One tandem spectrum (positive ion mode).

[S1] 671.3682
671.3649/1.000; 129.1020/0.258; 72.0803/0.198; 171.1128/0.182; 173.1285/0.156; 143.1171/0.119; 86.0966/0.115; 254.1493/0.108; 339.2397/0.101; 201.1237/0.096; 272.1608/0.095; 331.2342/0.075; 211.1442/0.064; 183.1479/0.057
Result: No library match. Formula: undetermined. By mass alone: 173.1285 C8H17N2O2+, 171.1128 C8H15N2O2+, 129.1020 C6H13N2O+, 86.0966 C5H12N+, 72.0803 C4H10N+. It comes off at 406 s.

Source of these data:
Organism or sample type: Vibrio coralliilyticus
Mass spectrometer: impact II
Study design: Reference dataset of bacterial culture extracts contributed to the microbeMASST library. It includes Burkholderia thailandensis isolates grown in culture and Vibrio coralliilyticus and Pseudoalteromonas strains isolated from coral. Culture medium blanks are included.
Sample: material: bacterial culture from coral isolate; extract: dried (lyophilized) material
